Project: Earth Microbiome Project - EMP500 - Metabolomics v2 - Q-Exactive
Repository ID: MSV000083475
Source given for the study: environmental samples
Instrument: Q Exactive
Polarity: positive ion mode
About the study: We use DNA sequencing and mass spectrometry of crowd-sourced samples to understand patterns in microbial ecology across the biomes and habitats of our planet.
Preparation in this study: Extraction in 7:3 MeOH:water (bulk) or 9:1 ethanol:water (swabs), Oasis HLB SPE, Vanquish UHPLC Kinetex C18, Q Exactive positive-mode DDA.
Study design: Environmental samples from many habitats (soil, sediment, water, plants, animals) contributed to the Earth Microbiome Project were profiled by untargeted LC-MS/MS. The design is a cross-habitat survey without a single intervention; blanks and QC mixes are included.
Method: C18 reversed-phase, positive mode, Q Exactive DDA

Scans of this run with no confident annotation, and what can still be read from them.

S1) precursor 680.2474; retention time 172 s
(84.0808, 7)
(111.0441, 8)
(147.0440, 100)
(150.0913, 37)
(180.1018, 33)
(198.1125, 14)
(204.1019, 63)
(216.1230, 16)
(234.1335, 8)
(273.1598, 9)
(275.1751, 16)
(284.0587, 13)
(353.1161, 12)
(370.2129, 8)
By mass alone: 150.0913 C9H12NO+, 111.0441 C6H7O2+, 84.0808 C5H10N+.

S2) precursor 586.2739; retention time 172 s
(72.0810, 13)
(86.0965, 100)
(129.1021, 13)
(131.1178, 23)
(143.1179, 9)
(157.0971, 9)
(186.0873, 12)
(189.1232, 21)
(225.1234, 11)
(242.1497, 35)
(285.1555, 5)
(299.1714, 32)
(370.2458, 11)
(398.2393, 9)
By mass alone: 157.0971 C7H13N2O2+, 143.1179 C7H15N2O+, 131.1178 C6H15N2O+, 129.1021 C6H13N2O+, 86.0965 C5H12N+, 72.0810 C4H10N+.

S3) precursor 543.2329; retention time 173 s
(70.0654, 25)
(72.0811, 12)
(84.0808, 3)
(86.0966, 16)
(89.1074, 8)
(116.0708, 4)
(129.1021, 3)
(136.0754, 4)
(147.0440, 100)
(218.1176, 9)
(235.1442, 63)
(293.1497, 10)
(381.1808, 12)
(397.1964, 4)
Ion formula probably C28H35N2O9+.
Fragment ions: 70.0654 C4H8N+ | 72.0811 C4H10N+ | 86.0966 C5H12N+ | 89.1074 C4H13N2+ | 116.0708 C5H10NO2+ | 136.0754 C8H10NO+ | 147.0440 C9H7O2+ | 218.1176 C13H16NO2+ | 235.1442 C13H19N2O2+ | 293.1497 C15H21N2O4+ | 381.1808 C22H25N2O4+ | 397.1964 C19H29N2O7+

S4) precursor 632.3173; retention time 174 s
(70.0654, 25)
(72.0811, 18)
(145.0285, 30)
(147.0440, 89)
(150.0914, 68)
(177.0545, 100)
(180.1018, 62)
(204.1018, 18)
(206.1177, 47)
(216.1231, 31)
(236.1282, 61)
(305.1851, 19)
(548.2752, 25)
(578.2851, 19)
Neutral losses: 3 H2O to 578.2851. By mass alone: 150.0914 C9H12NO+, 72.0811 C4H10N+, 70.0654 C4H8N+. Formula candidates: C32H46N3O10+, score 0.25.

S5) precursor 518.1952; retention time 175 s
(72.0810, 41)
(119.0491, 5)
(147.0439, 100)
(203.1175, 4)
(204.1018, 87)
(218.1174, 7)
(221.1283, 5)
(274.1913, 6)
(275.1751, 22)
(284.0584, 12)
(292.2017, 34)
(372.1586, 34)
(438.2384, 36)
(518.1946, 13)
C25H32N3O7S+; most likely C25H31N3O7S as [M+H]+. No structure assigned.
Fragment ions: 72.0810 C4H10N+ | 119.0491 C8H7O+ | 147.0439 C9H7O2+ | 203.1175 C12H15N2O+ | 204.1018 C12H14NO2+ | 218.1174 C13H16NO2+ | 221.1283 C12H17N2O2+ | 274.1913 C16H24N3O+ | 275.1751 C16H23N2O2+ | 284.0584 C12H14NO5S+ | 292.2017 C16H26N3O2+ | 438.2384 C25H32N3O4+ (SO3 lost) | 518.1946 C25H32N3O7S+ (precursor)

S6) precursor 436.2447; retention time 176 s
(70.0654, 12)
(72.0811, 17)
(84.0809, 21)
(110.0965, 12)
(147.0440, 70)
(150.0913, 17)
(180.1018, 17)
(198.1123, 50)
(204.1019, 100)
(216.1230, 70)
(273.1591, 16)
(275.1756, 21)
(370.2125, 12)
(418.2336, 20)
Neutral losses: H2O to 418.2336. By mass alone: 150.0913 C9H12NO+, 110.0965 C7H12N+, 84.0809 C5H10N+, 72.0811 C4H10N+, 70.0654 C4H8N+. Formula candidates: C22H34N3O6+, score 0.49.

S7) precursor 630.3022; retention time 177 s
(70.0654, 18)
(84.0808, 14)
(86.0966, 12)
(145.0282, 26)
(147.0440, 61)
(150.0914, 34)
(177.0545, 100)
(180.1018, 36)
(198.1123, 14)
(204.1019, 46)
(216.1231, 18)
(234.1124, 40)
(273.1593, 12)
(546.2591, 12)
C32H44N3O10+; most likely C32H43N3O10 as [M+H]+. No structure assigned.
Fragment ions: 70.0654 C4H8N+ | 84.0808 C5H10N+ | 86.0966 C5H12N+ | 145.0282 C9H5O2+ | 147.0440 C9H7O2+ | 150.0914 C9H12NO+ | 177.0545 C10H9O3+ | 180.1018 C10H14NO2+ | 198.1123 C10H16NO3+ | 204.1019 C12H14NO2+ | 216.1231 C10H18NO4+ | 234.1124 C13H16NO3+ | 273.1593 C16H21N2O2+ | 546.2591 C31H36N3O6+ (CH8O4 lost)

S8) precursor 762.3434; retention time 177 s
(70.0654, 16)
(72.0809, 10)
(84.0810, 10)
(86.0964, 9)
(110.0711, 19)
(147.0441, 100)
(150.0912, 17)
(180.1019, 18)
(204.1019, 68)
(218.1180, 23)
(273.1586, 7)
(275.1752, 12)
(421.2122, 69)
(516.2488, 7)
By mass alone: 150.0912 C9H12NO+, 110.0711 C5H8N3+, 86.0964 C5H12N+, 84.0810 C5H10N+, 72.0809 C4H10N+, 70.0654 C4H8N+.

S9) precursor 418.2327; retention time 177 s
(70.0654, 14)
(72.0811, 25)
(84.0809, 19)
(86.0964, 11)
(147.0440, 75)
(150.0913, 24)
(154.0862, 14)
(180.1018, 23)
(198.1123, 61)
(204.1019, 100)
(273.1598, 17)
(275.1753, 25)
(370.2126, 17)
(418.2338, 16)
By mass alone: 154.0862 C8H12NO2+, 150.0913 C9H12NO+, 86.0964 C5H12N+, 84.0809 C5H10N+, 72.0811 C4H10N+, 70.0654 C4H8N+. Formula candidates: C18H38NNaO6P+, score 0.34; C22H32N3O5+, score 0.23.

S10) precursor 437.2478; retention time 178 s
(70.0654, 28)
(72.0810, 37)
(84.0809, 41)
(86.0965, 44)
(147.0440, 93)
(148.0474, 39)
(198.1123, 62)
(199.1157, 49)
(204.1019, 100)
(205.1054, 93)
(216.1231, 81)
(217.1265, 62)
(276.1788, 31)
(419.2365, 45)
Neutral losses: H2O to 419.2365. By mass alone: 86.0965 C5H12N+, 84.0809 C5H10N+, 72.0810 C4H10N+, 70.0654 C4H8N+.

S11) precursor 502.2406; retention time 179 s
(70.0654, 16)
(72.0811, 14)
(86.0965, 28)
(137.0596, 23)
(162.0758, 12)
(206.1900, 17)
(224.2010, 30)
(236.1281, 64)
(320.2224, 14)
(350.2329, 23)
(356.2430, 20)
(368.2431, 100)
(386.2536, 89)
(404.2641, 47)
Neutral losses: H3PO4 to 404.2641. By mass alone: 162.0758 C6H12NO4+, 137.0596 C8H9O2+, 86.0965 C5H12N+, 72.0811 C4H10N+, 70.0654 C4H8N+. Formula candidates: C25H37NNaO8+, score 0.14.

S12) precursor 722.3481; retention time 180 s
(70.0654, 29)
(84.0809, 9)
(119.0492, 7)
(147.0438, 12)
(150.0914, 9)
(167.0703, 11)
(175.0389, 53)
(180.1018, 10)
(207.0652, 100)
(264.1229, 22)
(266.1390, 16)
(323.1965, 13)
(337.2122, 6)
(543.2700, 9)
By mass alone: 167.0703 C9H11O3+, 150.0914 C9H12NO+, 84.0809 C5H10N+, 70.0654 C4H8N+. Formula candidates: C33H53N3NaO13+, score 0.31.

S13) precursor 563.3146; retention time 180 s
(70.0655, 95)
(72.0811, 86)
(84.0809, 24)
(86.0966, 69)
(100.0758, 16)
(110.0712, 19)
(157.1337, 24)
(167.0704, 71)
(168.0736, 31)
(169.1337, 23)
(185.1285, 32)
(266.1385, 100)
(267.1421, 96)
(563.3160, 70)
By mass alone: 169.1337 C9H17N2O+, 167.0704 C9H11O3+, 157.1337 C8H17N2O+, 110.0712 C5H8N3+, 100.0758 C5H10NO+, 86.0966 C5H12N+, 84.0809 C5H10N+, 72.0811 C4H10N+, 70.0655 C4H8N+. Formula candidates: C30H47N2O6S+, score 0.32.

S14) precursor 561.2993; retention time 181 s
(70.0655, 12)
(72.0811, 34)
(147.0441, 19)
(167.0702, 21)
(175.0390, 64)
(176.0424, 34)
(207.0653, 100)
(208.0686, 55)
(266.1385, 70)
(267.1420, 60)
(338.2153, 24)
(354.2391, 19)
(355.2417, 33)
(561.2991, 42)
C29H42N3O8+; most likely C29H41N3O8 as [M+H]+. No structure assigned. The selected precursor is its M+1 isotope peak.

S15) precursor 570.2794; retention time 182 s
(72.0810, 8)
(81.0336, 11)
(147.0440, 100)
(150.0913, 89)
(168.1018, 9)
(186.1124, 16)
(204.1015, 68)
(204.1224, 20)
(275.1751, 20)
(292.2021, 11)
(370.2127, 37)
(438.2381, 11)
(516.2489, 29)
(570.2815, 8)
C30H40N3O8+; most likely C30H39N3O8 as [M+H]+. No structure assigned.
Fragment ions: 72.0810 C4H10N+ | 81.0336 C5H5O+ | 147.0440 C9H7O2+ | 150.0913 C9H12NO+ | 168.1018 C9H14NO2+ | 186.1124 C9H16NO3+ | 204.1015 C12H14NO2+ | 204.1224 C9H18NO4+ | 275.1751 C16H23N2O2+ | 292.2021 C16H26N3O2+ | 370.2127 C21H28N3O3+ | 438.2381 C25H32N3O4+ | 516.2489 C30H34N3O5+ (3 H2O lost) | 570.2815 C30H40N3O8+ (precursor)
